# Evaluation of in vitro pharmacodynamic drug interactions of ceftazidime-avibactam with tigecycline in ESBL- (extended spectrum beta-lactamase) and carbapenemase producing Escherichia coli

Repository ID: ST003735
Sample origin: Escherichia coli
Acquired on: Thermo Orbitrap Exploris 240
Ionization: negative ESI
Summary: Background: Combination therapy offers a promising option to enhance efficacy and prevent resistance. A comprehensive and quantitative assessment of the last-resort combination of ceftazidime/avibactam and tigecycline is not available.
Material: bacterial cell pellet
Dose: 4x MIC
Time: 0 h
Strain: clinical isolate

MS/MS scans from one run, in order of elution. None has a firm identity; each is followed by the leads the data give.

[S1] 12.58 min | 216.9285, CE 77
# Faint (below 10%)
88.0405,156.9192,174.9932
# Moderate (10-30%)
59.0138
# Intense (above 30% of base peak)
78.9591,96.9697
No formula scored well. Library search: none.

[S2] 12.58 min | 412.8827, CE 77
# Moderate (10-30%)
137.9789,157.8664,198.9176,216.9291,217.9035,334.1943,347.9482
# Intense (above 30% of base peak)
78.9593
Reads as inorganic or metal-containing ion.

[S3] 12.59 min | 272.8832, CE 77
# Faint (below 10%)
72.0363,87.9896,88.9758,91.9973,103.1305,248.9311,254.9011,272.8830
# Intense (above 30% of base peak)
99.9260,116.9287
Reads as inorganic or metal-containing ion. This scan alone may not settle the call.

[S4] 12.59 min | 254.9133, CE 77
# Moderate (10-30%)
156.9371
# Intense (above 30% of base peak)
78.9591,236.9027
Reads as inorganic or metal-containing ion. The spectrum may be mixed.

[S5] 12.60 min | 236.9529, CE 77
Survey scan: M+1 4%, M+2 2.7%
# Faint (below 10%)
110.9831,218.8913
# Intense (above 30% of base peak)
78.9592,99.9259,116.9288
Reads as inorganic or metal-containing ion. This scan alone may not settle the call.

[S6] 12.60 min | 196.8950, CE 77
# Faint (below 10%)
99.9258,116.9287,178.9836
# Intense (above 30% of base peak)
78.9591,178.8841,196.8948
Reads as inorganic or metal-containing ion.

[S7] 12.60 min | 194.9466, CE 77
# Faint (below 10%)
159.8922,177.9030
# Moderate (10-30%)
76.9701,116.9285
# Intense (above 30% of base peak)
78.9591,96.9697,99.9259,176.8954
Reads as inorganic or metal-containing ion. The spectrum may be mixed.

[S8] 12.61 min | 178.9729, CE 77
# Moderate (10-30%)
96.9697 [H2O4P-]
# Intense (above 30% of base peak)
78.9591 [O3P-]
Best ion formula, uncertain: C2H5NaO6P-. Another ion of the same compound would help confirm this. The spectrum may be mixed.

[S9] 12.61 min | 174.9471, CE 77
# Faint (below 10%)
50.0541,165.9013,174.9468 [CH4O6PS- (precursor)]
# Intense (above 30% of base peak)
78.9592 [O3P-]
Best ion formula, uncertain: CH4O6PS-. This scan alone may not settle the call.

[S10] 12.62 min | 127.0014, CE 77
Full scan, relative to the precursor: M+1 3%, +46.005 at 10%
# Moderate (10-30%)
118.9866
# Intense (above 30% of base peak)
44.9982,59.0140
Reads as salt cluster ion (C3H4O4Na-). This scan alone may not settle the call.

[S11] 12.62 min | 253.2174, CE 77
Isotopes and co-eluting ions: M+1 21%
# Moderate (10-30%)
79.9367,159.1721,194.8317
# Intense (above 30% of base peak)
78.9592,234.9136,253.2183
The ion is C16H29O2-. Some main peaks are unassigned, so the spectrum may be mixed.

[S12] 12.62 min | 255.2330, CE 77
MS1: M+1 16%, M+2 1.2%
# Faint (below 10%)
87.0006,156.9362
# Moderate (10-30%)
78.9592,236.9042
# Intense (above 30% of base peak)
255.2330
Best ion formula, uncertain: C16H31O2-.

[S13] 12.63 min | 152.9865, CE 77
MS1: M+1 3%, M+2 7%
# Faint (below 10%)
71.0141 [C3H3O2-],85.8833,95.0730
# Moderate (10-30%)
79.9578
# Intense (above 30% of base peak)
80.9653 [HO3S-],152.9866 [C3H5O5S- (precursor)]
Tentatively 3-Sulfopropanoic acid, O=C(O)CCS(=O)(=O)O (C3H6O5S, [M-H]-). Likely class: Organic sulfonic acids and derivatives.
Structure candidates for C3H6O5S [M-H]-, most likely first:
  3-Sulfopropanoic acid, O=C(O)CCS(=O)(=O)O: 0.58
  3-hydroxy-2-oxopropane-1-sulfonic acid, O=C(CO)CS(=O)(=O)O: 0.05
  none of these: 0.37

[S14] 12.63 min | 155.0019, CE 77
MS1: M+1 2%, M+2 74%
# Intense (above 30% of base peak)
96.9604 [HO4S-],96.9692,150.9000
Best ion formula, uncertain: C3H7O5S-.

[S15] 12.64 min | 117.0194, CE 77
# Moderate (10-30%)
99.0086 [C4H3O3-]
# Intense (above 30% of base peak)
73.0296 [C3H5O2-],99.9260,117.0198 [C4H5O4- (precursor)]
Tentatively Succinic acid, O=C(O)CCC(=O)O (C4H6O4, [M-H]-). The spectrum may be mixed.
Structure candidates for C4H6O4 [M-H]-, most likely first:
  Succinic acid, O=C(O)CCC(=O)O: 0.60
  none of these: 0.40

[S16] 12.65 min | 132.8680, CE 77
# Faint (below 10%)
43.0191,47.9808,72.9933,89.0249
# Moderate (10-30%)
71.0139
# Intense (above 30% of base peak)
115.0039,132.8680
No formula scored well. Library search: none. The spectrum may be mixed.

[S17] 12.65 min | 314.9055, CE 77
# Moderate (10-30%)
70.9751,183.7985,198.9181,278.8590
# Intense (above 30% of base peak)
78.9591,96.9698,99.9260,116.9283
Reads as inorganic or metal-containing ion.

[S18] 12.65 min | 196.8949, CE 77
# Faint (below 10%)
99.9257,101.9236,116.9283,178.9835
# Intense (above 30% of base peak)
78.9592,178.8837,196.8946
Reads as inorganic or metal-containing ion.

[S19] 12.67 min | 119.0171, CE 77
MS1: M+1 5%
# Faint (below 10%)
44.0072,59.9672,73.0333,101.0068 [C4H5OS-]
# Moderate (10-30%)
60.9753 [CHOS-]
# Intense (above 30% of base peak)
76.9701 [CHO2S-],119.0170 [C4H7O2S- (precursor)]
Best ion formula, uncertain: C4H7O2S-. Likely class: Sulfonyls.
